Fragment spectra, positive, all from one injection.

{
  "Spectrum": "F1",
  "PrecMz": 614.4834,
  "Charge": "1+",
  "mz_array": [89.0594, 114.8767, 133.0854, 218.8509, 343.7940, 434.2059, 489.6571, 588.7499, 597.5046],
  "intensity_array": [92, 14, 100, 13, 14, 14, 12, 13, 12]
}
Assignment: [M+NH4]+ of C31H64O10; a weak lead is CCCCCCCCCCCCCOCCOCCOCCOCCOCCOCCOCCOCCOCCO or something close to it. Confidence 0.51. It comes off at 1263 s. CE 30.
Peaks:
  m/z 89.0594 C4H9O2+
  m/z 133.0854 C6H13O3+
Chance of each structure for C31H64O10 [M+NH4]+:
  CCCCCCCCCCCCCOCCOCCOCCOCCOCCOCCOCCOCCOCCO 20%
  CCCCCCCOCCOCCOCCOCCOCCOCCOCCOCCOCCOCCCCCC 3%
  something else 77%

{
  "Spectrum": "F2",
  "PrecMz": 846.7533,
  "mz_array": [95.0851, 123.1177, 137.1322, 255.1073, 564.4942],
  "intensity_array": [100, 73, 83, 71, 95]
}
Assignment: Ion formula C53H100NO6+; adduct and structure open. A better scan would help confirm this. It comes off at 1265 s. CE 30.

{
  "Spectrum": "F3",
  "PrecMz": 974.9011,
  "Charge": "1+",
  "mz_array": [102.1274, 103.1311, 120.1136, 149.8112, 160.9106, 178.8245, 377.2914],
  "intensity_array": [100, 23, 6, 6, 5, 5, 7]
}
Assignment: Best ion formula, uncertain: C62H118NO6+. What was isolated is the M+2 isotope of that ion. Confidence 0.62. It comes off at 1263 s. CE 30.

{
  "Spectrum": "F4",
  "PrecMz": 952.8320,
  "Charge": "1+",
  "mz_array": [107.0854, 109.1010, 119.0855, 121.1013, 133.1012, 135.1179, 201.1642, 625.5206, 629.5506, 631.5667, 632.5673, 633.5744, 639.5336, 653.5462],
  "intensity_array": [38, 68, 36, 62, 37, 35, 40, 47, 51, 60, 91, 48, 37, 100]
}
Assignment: Ion formula C61H110NO6+; adduct and structure open. Likely class: Glycerolipids. Confidence 1.00. It comes off at 1261 s. CE 30.
Peaks:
  m/z 107.0854 C8H11+
  m/z 109.1010 C8H13+
  m/z 119.0855 C9H11+
  m/z 121.1013 C9H13+
  m/z 133.1012 C10H13+
  m/z 201.1642 C15H21+
  m/z 629.5506 C41H73O4+
  m/z 631.5667 C44H73NO+•
  m/z 639.5336 C42H71O4+

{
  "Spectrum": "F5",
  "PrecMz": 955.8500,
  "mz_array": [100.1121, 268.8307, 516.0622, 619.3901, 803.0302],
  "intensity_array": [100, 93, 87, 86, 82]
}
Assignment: Best ion formula, uncertain: C61H112NO6+. What was isolated is the M+1 isotope of that ion. It comes off at 1262 s. CE 30.

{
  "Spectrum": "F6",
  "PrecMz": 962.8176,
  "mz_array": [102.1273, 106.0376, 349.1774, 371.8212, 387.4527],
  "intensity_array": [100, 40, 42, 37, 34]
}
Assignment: Best ion formula, uncertain: C62H108NO6+. It comes off at 1259 s. CE 30.

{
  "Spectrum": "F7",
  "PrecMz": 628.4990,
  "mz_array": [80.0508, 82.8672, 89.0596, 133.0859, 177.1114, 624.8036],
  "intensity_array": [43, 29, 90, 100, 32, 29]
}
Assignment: [M+NH4]+ of C32H66O10; a weak lead is CCCCCCCCCCCCCCOCCOCCOCCOCCOCCOCCOCCOCCOCCO or something close to it. Confidence 0.62. It comes off at 1261 s. CE 30.
Peaks:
  m/z 89.0596 C4H9O2+
  m/z 133.0859 C6H13O3+
  m/z 177.1114 C8H17O4+
Chance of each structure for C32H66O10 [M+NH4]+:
  CCCCCCCCCCCCCCOCCOCCOCCOCCOCCOCCOCCOCCOCCO 62%
  something else 38%

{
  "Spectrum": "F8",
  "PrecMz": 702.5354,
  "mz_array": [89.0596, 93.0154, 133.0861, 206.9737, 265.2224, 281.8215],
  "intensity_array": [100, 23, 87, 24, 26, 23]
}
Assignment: Ion C35H76NO12+, likely [M+NH4]+ of C35H72O12; structure open. Confidence 0.74. It comes off at 1259 s. CE 30.
Peaks:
  m/z 89.0596 C4H9O2+
  m/z 133.0861 C6H13O3+
Chance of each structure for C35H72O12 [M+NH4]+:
  CCCCCCCCCCCCCOCCOCCOCCOCCOCCOCCOCCOCCOCCOCCOCCO 12%
  something else 88%

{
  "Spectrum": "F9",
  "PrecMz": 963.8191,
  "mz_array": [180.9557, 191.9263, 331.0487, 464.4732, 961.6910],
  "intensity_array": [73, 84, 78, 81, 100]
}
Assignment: Best ion formula, uncertain: C62H108NO6+. What was isolated is the M+1 isotope of that ion. It comes off at 1259 s. CE 30.

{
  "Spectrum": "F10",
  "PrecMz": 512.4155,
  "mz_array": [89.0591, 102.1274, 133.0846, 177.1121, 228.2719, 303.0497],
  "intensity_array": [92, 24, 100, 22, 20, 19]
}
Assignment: Ion formula C26H58NO8+; adduct and structure open. It comes off at 1260 s. CE 30.

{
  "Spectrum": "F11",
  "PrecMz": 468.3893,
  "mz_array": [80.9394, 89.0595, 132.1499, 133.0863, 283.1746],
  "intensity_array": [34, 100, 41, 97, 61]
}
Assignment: [M+NH4]+ of C24H50O7; a weak lead is Hexaethylene glycol monododecyl ether, CCCCCCCCCCCCOCCOCCOCCOCCOCCOCCO or something close to it. Confidence 0.51. It comes off at 1259 s. CE 30.
Peaks:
  m/z 283.1746 C12H27O7+
Chance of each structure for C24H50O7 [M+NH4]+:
  Hexaethylene glycol monododecyl ether, CCCCCCCCCCCCOCCOCCOCCOCCOCCOCCO 37%
  something else 63%

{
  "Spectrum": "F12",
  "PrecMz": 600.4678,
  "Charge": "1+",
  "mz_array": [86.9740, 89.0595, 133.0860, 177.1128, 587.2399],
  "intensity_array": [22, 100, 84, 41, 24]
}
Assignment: [M+NH4]+ of C30H62O10; probably Polidocanol, CCCCCCCCCCCCOCCOCCOCCOCCOCCOCCOCCOCCOCCO or a near isomer. Confidence 0.90. It comes off at 1262 s. CE 30.
Peaks:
  m/z 89.0595 C4H9O2+
  m/z 133.0860 C6H13O3+
Chance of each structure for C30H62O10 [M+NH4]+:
  Polidocanol, CCCCCCCCCCCCOCCOCCOCCOCCOCCOCCOCCOCCOCCO 90%
  something else 10%

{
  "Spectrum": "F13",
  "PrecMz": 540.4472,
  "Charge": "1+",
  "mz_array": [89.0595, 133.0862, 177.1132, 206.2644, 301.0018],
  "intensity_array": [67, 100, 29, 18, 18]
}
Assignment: Ion C28H62NO8+, likely [M+NH4]+ of C28H58O8; structure open. Confidence 0.72. It comes off at 1262 s. CE 30.
Chance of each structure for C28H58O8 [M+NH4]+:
  CCCCCCCCCCCCCCOCCOCCOCCOCCOCCOCCOCCO 40%
  something else 60%

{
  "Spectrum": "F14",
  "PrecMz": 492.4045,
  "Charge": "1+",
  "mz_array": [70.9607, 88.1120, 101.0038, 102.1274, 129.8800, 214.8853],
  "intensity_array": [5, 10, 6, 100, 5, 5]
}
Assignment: Best ion formula, uncertain: C30H54NO4+. Confidence 0.68. It comes off at 1259 s. CE 30.
Peaks:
  m/z 88.1120 C5H14N+
  m/z 102.1274 C6H16N+

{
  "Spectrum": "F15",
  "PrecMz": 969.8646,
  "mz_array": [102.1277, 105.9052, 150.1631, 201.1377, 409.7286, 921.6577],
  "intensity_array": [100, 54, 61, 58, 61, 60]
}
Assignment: Best ion formula, uncertain: C62H114NO6+. What was isolated is the M+1 isotope of that ion. It comes off at 1261 s. CE 30.

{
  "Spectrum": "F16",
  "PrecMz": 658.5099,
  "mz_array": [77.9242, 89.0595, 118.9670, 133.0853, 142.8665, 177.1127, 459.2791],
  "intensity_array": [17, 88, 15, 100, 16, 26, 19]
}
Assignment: Ion C33H72NO11+, likely [M+NH4]+ of C33H68O11; structure open. Confidence 0.77. It comes off at 1263 s. CE 30.
Peaks:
  m/z 89.0595 C4H9O2+
  m/z 133.0853 C6H13O3+
  m/z 177.1127 C8H17O4+
  m/z 459.2791 C20H43O11+
Chance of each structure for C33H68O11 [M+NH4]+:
  C13-Alcohol-10-ethoxylate, CCCCCCCCCCCCCOCCOCCOCCOCCOCCOCCOCCOCCOCCOCCO 23%
  CCCCCCCCCCCC(C)OCCOCCOCCOCCOCCOCCOCCOCCOCCOCCO 20%
  CC(C)CCCCCCCCCCOCCOCCOCCOCCOCCOCCOCCOCCOCCOCCO 5%
  something else 52%

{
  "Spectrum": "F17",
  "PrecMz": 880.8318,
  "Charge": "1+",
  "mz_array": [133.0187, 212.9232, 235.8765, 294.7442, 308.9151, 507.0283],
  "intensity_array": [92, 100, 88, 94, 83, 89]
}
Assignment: Best ion formula, uncertain: C55H110NO6+. A better scan would help confirm this. It comes off at 1264 s. CE 30.

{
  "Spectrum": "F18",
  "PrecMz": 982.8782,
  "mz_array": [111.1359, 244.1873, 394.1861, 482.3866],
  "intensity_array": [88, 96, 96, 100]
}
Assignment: Best ion formula, uncertain: C63H116NO6+. A better scan would help confirm this. Some main peaks are unassigned, so the spectrum may be mixed. It comes off at 1263 s. CE 30.

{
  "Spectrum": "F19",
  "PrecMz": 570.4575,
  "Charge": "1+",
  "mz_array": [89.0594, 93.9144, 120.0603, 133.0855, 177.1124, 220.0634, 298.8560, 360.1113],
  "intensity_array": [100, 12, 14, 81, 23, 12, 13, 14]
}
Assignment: Fragments with one fitting formula: 133.0855 C6H13O3+, 89.0594 C4H9O2+. It comes off at 1263 s. CE 30.

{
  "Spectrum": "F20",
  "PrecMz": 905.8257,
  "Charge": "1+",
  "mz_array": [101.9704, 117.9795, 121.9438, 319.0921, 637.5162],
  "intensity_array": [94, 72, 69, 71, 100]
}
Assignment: Best ion formula, uncertain: C56H109N2O6+. Another ion of the same compound would help confirm this. It comes off at 1263 s. CE 30.

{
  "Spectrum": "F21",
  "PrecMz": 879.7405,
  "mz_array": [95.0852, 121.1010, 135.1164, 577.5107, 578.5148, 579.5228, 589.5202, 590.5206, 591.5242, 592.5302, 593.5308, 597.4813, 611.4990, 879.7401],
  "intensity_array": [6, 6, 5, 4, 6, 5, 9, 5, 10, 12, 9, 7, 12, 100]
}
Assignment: Ion C55H100NaO6+, likely [M+Na]+ of C55H100O6; structure open. The spectrum may be mixed. It comes off at 1260 s. CE 30.

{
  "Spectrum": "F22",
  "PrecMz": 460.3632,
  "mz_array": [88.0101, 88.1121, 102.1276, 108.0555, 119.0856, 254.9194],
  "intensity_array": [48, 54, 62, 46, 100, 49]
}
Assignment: Ion formula C25H50NO6+; adduct and structure open. A better scan would help confirm this. Confidence 0.95. It comes off at 1265 s. CE 30.
Peaks:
  m/z 119.0856 C9H11+

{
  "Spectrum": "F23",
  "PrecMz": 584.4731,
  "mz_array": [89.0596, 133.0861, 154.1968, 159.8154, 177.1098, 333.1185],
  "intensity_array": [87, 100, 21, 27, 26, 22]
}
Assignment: [M+NH4]+ of C30H62O9; a weak lead is CCCCCCCCCCCCCCOCCOCCOCCOCCOCCOCCOCCOCCO or something close to it. A better scan would help confirm this. Confidence 0.50. It comes off at 1259 s. CE 30.
Peaks:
  m/z 89.0596 C4H9O2+
  m/z 133.0861 C6H13O3+
Chance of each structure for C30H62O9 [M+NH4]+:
  CCCCCCCCCCCCCCOCCOCCOCCOCCOCCOCCOCCOCCO 30%
  CCCCCCCCOCCOCCOCCOCCOCCOCCOCCOCCOCCCCCC 3%
  CCCCCCCOCCOCCOCCOCCOCCOCCOCCOCCOCCCCCCC 3%
  something else 64%

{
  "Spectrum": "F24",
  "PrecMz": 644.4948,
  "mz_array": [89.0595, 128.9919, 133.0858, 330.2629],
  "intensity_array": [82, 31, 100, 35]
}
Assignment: Best ion formula, uncertain: C32H70NO11+. Likely class: Organooxygen compounds. Confidence 0.82. It comes off at 1262 s. CE 30.
Peaks:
  m/z 89.0595 C4H9O2+
  m/z 133.0858 C6H13O3+
  m/z 330.2629 C18H36NO4+

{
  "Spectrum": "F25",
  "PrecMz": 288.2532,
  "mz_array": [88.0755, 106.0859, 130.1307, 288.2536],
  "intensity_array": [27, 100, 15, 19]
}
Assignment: [M+H]+ of C16H33NO3; a weak lead is Lauryl diethanolamide, CCCCCCCCCCCC(=O)N(CCO)CCO or something close to it. Confidence 0.53. It comes off at 1260 s. CE 30.
Peaks:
  m/z 88.0755 C4H10NO+
  m/z 106.0859 C4H12NO2+
  m/z 288.2536 C16H34NO3+ precursor
Chance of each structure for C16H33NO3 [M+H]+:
  Lauryl diethanolamide, CCCCCCCCCCCC(=O)N(CCO)CCO 49%
  N-(1,3-dihydroxybutan-2-yl)dodecanamide, CCCCCCCCCCCC(=O)NC(CO)C(C)O 4%
  2-(2-aminoethoxy)ethyl dodecanoate, CCCCCCCCCCCC(=O)OCCOCCN 3%
  something else 44%

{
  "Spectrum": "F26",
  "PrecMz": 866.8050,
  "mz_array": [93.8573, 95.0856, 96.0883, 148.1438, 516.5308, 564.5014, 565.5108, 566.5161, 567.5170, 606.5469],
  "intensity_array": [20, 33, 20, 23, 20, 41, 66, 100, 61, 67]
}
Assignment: Best ion formula, uncertain: C54H106NO6+. What was isolated is the M+2 isotope of that ion. It comes off at 1261 s. CE 30.

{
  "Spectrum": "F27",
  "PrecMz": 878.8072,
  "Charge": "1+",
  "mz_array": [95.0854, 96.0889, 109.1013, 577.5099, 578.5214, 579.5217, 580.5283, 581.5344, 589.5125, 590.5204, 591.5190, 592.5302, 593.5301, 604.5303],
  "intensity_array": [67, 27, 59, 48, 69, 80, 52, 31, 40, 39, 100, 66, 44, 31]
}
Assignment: Best ion formula, uncertain: C55H106NO6+. What was isolated is the M+2 isotope of that ion. Confidence 0.86. It comes off at 1258 s. CE 30.

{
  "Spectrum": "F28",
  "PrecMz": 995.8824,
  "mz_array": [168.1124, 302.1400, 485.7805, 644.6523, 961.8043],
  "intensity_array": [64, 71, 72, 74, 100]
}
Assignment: Best ion formula, uncertain: C64H116NO6+. What was isolated is the M+1 isotope of that ion. It comes off at 1261 s. CE 30.

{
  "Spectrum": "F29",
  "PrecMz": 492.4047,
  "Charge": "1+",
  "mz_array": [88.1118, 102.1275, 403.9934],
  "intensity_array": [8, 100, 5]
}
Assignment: Best ion formula, uncertain: C30H54NO4+. Confidence 0.73. It comes off at 1264 s. CE 30.
Peaks:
  m/z 88.1118 C5H14N+
  m/z 102.1275 C6H16N+

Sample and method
Organism: Caenorhabditis elegans
MS platform: Thermo Orbitrap ID-X Tribrid
Study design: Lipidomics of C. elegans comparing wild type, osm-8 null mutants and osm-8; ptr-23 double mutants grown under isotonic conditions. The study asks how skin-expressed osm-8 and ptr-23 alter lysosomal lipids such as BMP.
Run details: genotype: wild type; time: day 1 adult; method: positive mode lipidomics, C18; material: whole worms (day 1 adults); medium: NGM plates with OP50, 51 mM NaCl
Data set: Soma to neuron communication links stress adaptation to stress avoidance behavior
